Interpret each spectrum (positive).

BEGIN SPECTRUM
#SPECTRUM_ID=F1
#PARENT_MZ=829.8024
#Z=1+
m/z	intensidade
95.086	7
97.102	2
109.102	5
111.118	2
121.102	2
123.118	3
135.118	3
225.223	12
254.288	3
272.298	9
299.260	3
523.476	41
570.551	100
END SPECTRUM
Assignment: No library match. Formula: undetermined. Low-mass fragments fit 109.102 C8H13+, 95.086 C7H11+. RT = 27.8 min

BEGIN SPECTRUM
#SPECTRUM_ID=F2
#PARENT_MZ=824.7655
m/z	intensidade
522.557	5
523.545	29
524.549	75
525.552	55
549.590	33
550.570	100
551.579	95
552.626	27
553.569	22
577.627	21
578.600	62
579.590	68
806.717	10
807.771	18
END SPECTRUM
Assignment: Ion formula probably C51H100NO6+. What was isolated is the M+2 isotope of that ion. RT = 27.8 min

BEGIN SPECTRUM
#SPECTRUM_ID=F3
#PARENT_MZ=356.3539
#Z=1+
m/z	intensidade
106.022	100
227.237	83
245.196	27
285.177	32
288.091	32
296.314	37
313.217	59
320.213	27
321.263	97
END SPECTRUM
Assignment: Composition C22H46NO2+; not identified further. RT = 27.5 min

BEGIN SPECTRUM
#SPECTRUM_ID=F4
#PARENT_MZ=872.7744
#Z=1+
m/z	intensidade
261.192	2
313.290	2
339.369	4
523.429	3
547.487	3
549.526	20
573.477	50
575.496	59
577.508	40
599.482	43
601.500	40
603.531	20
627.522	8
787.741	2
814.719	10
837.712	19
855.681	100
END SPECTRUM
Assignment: Composition C55H102NO6+; not identified further. Much of the strong signal is not assigned to this ion. RT = 27.6 min

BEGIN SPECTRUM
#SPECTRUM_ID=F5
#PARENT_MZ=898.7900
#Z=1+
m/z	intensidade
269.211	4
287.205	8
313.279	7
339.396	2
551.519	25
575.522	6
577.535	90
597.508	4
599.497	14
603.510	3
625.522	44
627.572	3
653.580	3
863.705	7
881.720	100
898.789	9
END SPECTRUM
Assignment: Composition C57H104NO6+; not identified further. RT = 27.7 min

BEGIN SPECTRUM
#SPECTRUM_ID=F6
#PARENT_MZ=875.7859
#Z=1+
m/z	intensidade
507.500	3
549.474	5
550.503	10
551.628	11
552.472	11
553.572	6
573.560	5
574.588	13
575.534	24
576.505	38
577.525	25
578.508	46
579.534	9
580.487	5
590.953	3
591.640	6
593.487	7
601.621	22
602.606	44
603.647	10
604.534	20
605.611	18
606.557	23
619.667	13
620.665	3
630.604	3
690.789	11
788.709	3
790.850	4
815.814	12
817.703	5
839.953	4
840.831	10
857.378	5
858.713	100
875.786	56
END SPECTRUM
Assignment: Ion formula probably C54H103N2O6+. A better scan would help confirm this. RT = 27.6 min

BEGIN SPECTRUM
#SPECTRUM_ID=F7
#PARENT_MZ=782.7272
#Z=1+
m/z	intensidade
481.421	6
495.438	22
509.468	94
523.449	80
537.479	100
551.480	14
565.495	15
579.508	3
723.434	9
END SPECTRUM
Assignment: Composition C48H96NO6+; not identified further. RT = 27.6 min

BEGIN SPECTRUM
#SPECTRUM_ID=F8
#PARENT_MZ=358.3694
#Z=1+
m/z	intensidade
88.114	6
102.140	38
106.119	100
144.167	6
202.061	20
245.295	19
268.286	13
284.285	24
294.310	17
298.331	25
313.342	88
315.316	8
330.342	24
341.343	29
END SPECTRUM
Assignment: Composition C22H48NO2+; not identified further. RT = 27.5 min

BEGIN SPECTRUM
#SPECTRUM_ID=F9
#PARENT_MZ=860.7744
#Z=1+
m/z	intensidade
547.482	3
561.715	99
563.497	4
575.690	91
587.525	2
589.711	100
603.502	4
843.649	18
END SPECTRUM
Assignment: Ion formula probably C54H102NO6+. RT = 27.6 min

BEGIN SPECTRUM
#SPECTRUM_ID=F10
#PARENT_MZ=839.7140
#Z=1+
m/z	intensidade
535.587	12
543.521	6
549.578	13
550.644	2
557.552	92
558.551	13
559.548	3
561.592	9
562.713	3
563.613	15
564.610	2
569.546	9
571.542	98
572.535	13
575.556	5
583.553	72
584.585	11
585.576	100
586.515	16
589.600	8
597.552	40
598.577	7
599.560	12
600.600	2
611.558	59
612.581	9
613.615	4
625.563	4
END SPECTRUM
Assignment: Composition C52H96NaO6+; not identified further. Another ion of the same compound would help confirm this. RT = 27.6 min

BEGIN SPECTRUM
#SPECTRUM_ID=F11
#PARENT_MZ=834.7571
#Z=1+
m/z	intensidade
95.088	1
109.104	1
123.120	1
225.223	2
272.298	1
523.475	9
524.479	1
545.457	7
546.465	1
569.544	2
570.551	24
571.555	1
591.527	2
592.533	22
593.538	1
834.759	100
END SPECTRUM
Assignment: Ion formula probably C52H100NO6+. A better scan would help confirm this. RT = 27.9 min.
Annotated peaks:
m/z 834.759 C52H100NO6+ precursor
m/z 592.533 C37H70NO4+
m/z 570.551 C35H72NO4+
m/z 523.475 C33H63O4+
m/z 225.223 C15H29O+

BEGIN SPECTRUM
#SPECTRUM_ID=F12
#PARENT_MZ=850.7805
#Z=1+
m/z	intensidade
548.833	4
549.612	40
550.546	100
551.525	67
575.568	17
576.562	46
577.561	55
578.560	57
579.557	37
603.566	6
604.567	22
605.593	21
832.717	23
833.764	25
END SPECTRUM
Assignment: Ion formula probably C53H102NO6+. What was isolated is the M+2 isotope of that ion. RT = 27.8 min

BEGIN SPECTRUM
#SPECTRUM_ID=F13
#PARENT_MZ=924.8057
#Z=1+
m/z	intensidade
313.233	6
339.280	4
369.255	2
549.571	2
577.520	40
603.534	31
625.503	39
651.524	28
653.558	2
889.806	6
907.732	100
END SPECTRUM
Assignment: Composition C59H106NO6+; not identified further. A better scan would help confirm this. RT = 27.7 min

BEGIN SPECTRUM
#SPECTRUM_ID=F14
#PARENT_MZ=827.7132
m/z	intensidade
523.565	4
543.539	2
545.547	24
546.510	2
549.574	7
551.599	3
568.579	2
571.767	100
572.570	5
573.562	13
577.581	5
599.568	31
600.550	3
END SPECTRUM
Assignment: Ion formula probably C51H96NaO6+. A better scan would help confirm this. Much of the strong signal is not assigned to this ion. RT = 27.9 min

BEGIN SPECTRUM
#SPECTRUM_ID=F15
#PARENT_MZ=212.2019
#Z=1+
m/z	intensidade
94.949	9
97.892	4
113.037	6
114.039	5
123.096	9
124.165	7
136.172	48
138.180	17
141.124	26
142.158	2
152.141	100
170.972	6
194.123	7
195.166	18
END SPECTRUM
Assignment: Ion formula probably C13H26NO+. Much of the strong signal is not assigned to this ion. RT = 27.6 min

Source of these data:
Sample origin: Homo sapiens
Mass spectrometer: LTQ Orbitrap Velos
Sample metadata: strain: HEK293T; material: cells; time: 48 h; treatment: viral protein orf7a plasmid
Data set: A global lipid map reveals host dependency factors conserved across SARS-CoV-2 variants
